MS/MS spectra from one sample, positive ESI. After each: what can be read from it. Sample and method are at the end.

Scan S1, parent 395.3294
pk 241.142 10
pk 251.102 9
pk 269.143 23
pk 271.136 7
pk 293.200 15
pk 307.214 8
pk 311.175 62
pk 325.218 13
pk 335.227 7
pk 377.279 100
Ion formula C28H43O+; adduct and structure open. This scan alone may not settle the call. Some main peaks are unassigned, so the spectrum may be mixed. Eluted at 13.3 min.

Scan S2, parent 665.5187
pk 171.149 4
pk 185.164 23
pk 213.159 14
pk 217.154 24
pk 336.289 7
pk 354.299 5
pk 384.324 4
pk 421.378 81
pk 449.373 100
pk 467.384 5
Tentative composition C37H69N4O6+. Estimated probability 0.63. Eluted at 13.1 min.
Peak assignments: 185.164: C10H21N2O+; 213.159: C11H21N2O2+; 217.154: C10H21N2O3+; 336.289: C21H38NO2+; 354.299: C21H40NO3+; 421.378: C26H49N2O2+; 449.373: C27H49N2O3+; 467.384: C27H51N2O4+ (loss of C10H18N2O2)

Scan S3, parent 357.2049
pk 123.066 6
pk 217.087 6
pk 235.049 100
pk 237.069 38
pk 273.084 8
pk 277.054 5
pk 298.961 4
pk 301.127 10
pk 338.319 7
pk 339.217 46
Ion formula C22H29O4+; adduct and structure open. This scan alone may not settle the call. Some main peaks are unassigned, so the spectrum may be mixed. Eluted at 13.0 min.

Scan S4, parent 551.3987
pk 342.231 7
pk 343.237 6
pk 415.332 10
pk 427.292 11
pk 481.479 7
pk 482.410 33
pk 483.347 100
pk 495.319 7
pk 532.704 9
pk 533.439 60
Tentative composition C36H53O4+. The selected precursor is its M+2 isotope peak. Eluted at 13.0 min.

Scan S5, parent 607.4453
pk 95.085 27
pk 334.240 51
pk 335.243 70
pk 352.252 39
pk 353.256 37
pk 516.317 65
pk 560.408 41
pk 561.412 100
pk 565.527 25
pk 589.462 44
Fragments with one fitting formula: 95.085 C7H11+. Eluted at 13.1 min.

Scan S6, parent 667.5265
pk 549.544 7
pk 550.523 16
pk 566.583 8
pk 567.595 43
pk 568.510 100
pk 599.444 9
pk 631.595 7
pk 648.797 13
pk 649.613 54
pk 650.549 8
Likely inorganic or metal-containing ion. Estimated probability 0.65. Eluted at 13.1 min.

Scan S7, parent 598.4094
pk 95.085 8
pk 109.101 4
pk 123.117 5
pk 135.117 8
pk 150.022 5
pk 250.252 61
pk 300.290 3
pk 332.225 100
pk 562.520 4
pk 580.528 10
Fragments with one fitting formula: 135.117 C10H15+, 95.085 C7H11+. Eluted at 13.1 min.

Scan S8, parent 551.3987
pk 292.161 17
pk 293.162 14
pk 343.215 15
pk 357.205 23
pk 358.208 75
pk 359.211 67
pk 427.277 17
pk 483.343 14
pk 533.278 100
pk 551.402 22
Tentative composition C36H53O4+. The selected precursor is its M+2 isotope peak. Eluted at 13.0 min.

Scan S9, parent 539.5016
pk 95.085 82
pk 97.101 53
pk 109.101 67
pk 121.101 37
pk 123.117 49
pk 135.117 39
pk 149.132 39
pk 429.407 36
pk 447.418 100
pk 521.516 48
Tentative composition C34H67O4+. Estimated probability 0.67. Eluted at 13.1 min.
Peak assignments: 95.085: C7H11+; 97.101: C7H13+; 109.101: C8H13+; 121.101: C9H13+; 123.117: C9H15+; 135.117: C10H15+; 149.132: C11H17+

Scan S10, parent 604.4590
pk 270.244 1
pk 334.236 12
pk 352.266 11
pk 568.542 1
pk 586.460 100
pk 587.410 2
Ion formula C33H66NO6S+; adduct and structure open. This scan alone may not settle the call. Some main peaks are unassigned, so the spectrum may be mixed. Eluted at 13.0 min.

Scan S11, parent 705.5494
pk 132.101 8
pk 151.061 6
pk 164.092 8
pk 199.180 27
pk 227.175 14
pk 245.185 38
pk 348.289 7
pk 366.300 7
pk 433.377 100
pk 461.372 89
Fragments with one fitting formula: 164.092 C7H10N5+, 151.061 C6H7N4O+, 132.101 C6H14NO2+. Ranked ion formulas (unconfirmed): C40H73N4O6+ (score 0.14, explains 96%). Eluted at 13.3 min.

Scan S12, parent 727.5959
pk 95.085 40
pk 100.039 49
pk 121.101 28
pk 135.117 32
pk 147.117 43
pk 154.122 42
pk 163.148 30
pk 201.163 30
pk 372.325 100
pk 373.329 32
Fragments with one fitting formula: 163.148 C12H19+, 154.122 C9H16NO+, 147.117 C11H15+, 135.117 C10H15+, 121.101 C9H13+, 100.039 C4H6NO2+, 95.085 C7H11+. Ranked ion formulas (unconfirmed): C45H79N2O5+ (score 0.24, explains 100%). Eluted at 13.0 min.

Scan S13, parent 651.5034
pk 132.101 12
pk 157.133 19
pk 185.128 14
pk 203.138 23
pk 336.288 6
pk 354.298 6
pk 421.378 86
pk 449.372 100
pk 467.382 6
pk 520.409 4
Fragments with one fitting formula: 157.133 C8H17N2O+, 132.101 C6H14NO2+. Ranked ion formulas (unconfirmed): C36H67N4O6+ (score 0.11, explains 92%). Eluted at 13.1 min.

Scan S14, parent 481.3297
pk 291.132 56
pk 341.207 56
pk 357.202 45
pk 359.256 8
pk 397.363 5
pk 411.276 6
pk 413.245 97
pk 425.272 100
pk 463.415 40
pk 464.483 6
Tentative composition C31H45O4+. This scan alone may not settle the call. Some main peaks are unassigned, so the spectrum may be mixed. Eluted at 13.0 min.

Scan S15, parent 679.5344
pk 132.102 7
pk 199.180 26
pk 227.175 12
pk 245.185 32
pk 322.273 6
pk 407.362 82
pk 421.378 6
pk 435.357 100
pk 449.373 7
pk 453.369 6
Tentative composition C38H71N4O6+. Estimated probability 0.58. Eluted at 13.0 min.
Peak assignments: 132.102: C6H14NO2+; 199.180: C11H23N2O+; 227.175: C12H23N2O2+; 245.185: C12H25N2O3+; 322.273: C20H36NO2+; 407.362: C25H47N2O2+; 421.378: C26H49N2O2+; 435.357: C26H47N2O3+; 449.373: C27H49N2O3+; 453.369: C26H49N2O4+

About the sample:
Source given for the study: soil microbial community
Mass spectrometer: LTQ Orbitrap Velos Pro
Study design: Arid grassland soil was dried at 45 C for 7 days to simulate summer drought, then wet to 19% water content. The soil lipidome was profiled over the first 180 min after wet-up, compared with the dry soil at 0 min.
Time: 0 min after wet-up
Method: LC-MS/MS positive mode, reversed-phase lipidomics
Treatment: dry soil, no rewetting
Material: arid grassland soil
Project: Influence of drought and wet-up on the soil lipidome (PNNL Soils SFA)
Keywords: soil lipidomics, drought, wet-up
Repository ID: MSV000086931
